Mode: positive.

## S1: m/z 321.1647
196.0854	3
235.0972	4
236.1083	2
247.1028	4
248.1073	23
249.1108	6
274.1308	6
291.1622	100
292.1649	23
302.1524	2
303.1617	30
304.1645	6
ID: Reads as metal adduct ion. (p = 0.63). Retention time: 3.5 min.

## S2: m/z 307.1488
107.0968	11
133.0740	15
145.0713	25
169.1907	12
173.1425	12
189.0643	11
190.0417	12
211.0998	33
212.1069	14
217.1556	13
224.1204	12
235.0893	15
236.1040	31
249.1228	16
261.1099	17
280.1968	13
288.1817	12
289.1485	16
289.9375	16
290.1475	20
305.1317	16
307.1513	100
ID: Neutral losses: C2H6O to 261.1099. No formula scored well. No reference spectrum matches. Retention time: 3.4 min.

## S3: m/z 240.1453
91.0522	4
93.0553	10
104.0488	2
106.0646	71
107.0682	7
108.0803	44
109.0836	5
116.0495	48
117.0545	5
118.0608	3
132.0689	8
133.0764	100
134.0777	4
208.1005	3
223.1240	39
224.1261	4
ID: Likely Ditolylguanidine, Cc1ccccc1N=C(N)Nc1ccccc1C (C15H17N3, [M+H]+). This scan alone may not settle the call. (p = 0.83). Retention time: 3.4 min.
Annotated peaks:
  223.1240 C15H15N2+ (loss of NH3)
  133.0764 C8H9N2+ (piece *C(N)=Nc1ccccc1C)
  116.0495 C8H6N+
  108.0803 C7H10N+ (piece *Nc1ccccc1C)
  106.0646 C7H8N+ (piece *Nc1ccccc1C)
Ranked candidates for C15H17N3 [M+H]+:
  Ditolylguanidine, Cc1ccccc1N=C(N)Nc1ccccc1C, p=0.83
  none of these, p=0.17

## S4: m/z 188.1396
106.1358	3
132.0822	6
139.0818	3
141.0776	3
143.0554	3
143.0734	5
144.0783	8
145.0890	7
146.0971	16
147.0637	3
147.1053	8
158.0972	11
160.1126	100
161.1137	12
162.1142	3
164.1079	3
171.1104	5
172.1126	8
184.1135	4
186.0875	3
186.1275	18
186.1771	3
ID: Likely formula C13H17N ([M+H]+, ion C13H18N+). (p = 0.83). Retention time: 3.2 min.
Annotated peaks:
  172.1126 C12H14N+ (loss of CH4)
  160.1126 C11H14N+ (loss of C2H4)
  158.0972 C11H12N+ (loss of C2H6)
  146.0971 C10H12N+ (loss of C3H6)
  132.0822 C9H10N+ (loss of C4H8)

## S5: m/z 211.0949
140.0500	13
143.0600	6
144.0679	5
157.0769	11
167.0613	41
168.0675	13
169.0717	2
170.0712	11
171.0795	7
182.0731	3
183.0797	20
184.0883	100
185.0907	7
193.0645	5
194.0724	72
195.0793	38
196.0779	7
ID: [M+H]+ of C12H10N4; a weak lead is 2,3-Phenazinediamine, Nc1cc2nc3ccccc3nc2cc1N or something close to it. Class: Diazanaphthalenes. This scan alone may not settle the call. (p = 0.52). Retention time: 3.0 min.
Annotated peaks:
  194.0724 C12H8N3+ (loss of NH3)
  184.0883 C11H10N3+ (loss of HCN)
  170.0712 C10H8N3+ (loss of C2H3N)
  167.0613 C11H7N2+ (loss of CH4N2)
  157.0769 C10H9N2+ (loss of C2H2N2)
  143.0600 C9H7N2+ (loss of C3H4N2)
  140.0500 C10H6N+ (loss of C2H5N3)
Ranked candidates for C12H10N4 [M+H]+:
  2,3-Phenazinediamine, Nc1cc2nc3ccccc3nc2cc1N, p=0.43
  phenazine-2,8-diamine, Nc1ccc2nc3ccc(N)cc3nc2c1, p=0.05
  phenazine-2,7-diamine, Nc1ccc2nc3cc(N)ccc3nc2c1, p=0.04
  phenazine-1,3-diamine, Nc1cc(N)c2nc3ccccc3nc2c1, p=0.03
  none of these, p=0.45

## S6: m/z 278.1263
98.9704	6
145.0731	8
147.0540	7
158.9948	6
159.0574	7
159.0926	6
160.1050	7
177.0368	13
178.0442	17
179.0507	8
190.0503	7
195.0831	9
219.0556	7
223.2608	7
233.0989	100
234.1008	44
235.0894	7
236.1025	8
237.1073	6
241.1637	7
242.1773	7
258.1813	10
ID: Tentative composition C15H17N3NaO+. Another ion of the same compound would help confirm this. Much of the strong signal is not assigned to this ion. Retention time: 3.1 min.

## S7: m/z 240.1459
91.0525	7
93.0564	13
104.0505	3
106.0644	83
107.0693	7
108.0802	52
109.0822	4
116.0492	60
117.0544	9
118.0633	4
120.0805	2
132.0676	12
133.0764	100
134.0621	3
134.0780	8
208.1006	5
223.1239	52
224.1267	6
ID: Likely Ditolylguanidine, Cc1ccccc1N=C(N)Nc1ccccc1C (C15H17N3, [M+H]+). This scan alone may not settle the call. (p = 0.78). Retention time: 3.4 min.
Annotated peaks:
  223.1239 C15H15N2+ (loss of NH3)
  133.0764 C8H9N2+ (piece *C(N)=Nc1ccccc1C)
  118.0633 C8H8N+
  116.0492 C8H6N+
  108.0802 C7H10N+ (piece *Nc1ccccc1C)
  106.0644 C7H8N+ (piece *Nc1ccccc1C)
  91.0525 C7H7+ (piece *c1ccccc1C)
Ranked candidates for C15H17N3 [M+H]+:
  Ditolylguanidine, Cc1ccccc1N=C(N)Nc1ccccc1C, p=0.78
  none of these, p=0.22

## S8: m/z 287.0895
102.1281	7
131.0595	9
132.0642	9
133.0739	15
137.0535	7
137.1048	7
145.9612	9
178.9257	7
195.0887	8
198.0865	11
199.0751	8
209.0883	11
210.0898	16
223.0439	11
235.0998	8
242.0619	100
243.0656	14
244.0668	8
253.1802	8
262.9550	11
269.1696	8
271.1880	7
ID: Low-mass fragments fit 132.0642 C5H10NO3+, 102.1281 C6H16N+. No formula scored well. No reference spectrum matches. Retention time: 3.3 min.

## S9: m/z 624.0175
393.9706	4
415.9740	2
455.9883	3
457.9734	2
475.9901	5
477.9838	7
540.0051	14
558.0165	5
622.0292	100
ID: Reads as inorganic or metal-containing ion. This scan alone may not settle the call. (p = 0.76). Retention time: 3.2 min.

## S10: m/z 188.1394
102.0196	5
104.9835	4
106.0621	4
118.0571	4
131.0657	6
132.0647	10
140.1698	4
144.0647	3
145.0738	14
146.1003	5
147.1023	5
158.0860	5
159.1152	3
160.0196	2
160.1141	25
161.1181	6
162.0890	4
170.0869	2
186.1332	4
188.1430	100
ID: No formula scored well. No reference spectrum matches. Retention time: 3.0 min.

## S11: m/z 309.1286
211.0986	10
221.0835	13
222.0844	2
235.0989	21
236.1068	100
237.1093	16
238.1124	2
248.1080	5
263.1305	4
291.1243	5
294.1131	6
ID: Reads as metal adduct ion. (p = 0.65). Retention time: 3.2 min.

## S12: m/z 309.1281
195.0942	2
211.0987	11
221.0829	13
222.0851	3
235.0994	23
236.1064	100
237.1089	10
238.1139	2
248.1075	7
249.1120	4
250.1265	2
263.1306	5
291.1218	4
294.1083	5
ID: Reads as metal adduct ion. (p = 0.65). Retention time: 3.2 min.

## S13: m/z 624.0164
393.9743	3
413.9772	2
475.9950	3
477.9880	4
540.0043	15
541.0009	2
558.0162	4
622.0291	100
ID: Reads as inorganic or metal-containing ion. This scan alone may not settle the call. (p = 0.68). Retention time: 3.5 min.

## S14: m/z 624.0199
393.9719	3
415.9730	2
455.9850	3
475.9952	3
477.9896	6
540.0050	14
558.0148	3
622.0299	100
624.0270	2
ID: Reads as inorganic or metal-containing ion. This scan alone may not settle the call. (p = 0.75). Retention time: 3.3 min.

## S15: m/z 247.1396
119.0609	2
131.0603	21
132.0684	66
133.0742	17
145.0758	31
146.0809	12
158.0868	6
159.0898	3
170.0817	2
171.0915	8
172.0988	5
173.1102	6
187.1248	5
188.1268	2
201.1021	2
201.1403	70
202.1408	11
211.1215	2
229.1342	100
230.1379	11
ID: Tentative composition C14H19N2O2+. (p = 0.75). Retention time: 3.1 min.
Annotated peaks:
  229.1342 C14H17N2O+ (loss of H2O)
  201.1403 C13H17N2+ (loss of CH2O2)
  187.1248 C12H15N2+ (loss of C2H4O2)
  171.0915 C11H11N2+ (loss of C3H8O2)
  145.0758 C9H9N2+
  131.0603 C8H7N2+

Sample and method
MS platform: impact
Sample metadata: extract: C18 solid-phase filter; method: injection 20 uL; material: sea surface water
Dataset: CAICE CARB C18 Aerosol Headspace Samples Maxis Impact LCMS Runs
Keywords: CAICE
